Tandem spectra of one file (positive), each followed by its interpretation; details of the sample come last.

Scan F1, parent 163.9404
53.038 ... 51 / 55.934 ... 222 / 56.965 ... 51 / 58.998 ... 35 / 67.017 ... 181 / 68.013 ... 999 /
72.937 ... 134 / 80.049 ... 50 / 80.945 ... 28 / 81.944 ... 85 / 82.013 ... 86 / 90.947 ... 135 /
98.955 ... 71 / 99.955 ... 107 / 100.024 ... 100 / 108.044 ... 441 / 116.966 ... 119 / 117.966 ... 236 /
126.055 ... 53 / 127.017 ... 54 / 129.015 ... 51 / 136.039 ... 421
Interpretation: Likely iron adduct ion: FeC2H4O5+. (p = 0.79). RT = 191 s

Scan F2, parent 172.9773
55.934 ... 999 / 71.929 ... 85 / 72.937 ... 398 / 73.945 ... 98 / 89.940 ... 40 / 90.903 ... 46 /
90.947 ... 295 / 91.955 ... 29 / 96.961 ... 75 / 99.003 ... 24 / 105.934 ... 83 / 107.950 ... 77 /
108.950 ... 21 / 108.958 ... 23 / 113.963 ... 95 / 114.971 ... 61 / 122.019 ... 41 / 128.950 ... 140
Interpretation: Reads as inorganic or metal-containing ion. (p = 0.80). RT = 191 s

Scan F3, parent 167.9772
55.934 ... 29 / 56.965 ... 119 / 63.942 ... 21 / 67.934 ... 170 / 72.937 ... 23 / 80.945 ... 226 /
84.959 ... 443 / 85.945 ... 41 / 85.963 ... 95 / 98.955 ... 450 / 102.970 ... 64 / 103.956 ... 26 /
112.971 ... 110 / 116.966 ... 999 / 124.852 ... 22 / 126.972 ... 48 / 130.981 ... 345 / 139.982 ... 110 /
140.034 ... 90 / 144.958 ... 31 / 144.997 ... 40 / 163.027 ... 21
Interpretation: Reads as inorganic or metal-containing ion. (p = 0.80). RT = 194 s

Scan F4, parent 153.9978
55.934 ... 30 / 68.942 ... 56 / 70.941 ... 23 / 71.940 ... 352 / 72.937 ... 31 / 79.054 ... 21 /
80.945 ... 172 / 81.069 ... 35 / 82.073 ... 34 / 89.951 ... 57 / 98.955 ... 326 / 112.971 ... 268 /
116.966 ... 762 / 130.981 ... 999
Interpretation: Reads as inorganic or metal-containing ion. (p = 0.80). RT = 195 s

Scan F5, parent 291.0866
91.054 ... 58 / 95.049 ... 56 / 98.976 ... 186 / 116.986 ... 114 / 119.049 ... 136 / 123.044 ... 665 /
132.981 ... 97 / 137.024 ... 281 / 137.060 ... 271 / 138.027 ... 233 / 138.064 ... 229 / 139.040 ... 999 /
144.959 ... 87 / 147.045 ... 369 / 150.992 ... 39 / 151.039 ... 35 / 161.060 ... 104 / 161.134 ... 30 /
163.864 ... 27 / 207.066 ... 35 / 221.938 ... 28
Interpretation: Ion formula C15H15O6+; adduct and structure open. RT = 196 s

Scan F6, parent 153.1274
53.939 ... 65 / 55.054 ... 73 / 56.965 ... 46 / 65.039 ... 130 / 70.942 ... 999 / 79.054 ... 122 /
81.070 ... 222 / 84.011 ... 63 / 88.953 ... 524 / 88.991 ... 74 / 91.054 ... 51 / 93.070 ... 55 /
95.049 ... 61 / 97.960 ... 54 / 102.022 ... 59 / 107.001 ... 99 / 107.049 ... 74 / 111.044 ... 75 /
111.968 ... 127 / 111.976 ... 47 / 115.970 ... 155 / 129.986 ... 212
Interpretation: Tentative composition C10H17O+. This spectrum alone may not be enough to confirm it. Much of the strong signal is not assigned to this ion. RT = 196 s

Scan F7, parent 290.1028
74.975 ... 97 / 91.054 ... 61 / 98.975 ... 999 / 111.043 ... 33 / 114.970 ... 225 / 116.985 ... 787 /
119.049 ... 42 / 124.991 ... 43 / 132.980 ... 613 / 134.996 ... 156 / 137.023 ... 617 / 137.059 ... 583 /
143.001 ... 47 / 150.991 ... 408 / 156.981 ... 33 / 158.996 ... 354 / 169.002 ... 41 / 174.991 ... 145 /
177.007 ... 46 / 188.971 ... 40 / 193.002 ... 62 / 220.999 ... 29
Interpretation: Tentative composition C15H16NO5+. Much of the strong signal is not assigned to this ion. RT = 197 s

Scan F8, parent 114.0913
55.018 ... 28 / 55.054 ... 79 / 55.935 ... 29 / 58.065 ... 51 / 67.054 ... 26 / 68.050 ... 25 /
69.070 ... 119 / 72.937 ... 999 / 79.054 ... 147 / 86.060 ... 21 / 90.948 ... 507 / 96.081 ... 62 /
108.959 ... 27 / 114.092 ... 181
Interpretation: Ion formula C6H12NO+; adduct and structure open. Much of the strong signal is not assigned to this ion. RT = 202 s

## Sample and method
Species: Piper arboreum
Sample: method: Orbitrap ID-X, LC-MS/MS
Title: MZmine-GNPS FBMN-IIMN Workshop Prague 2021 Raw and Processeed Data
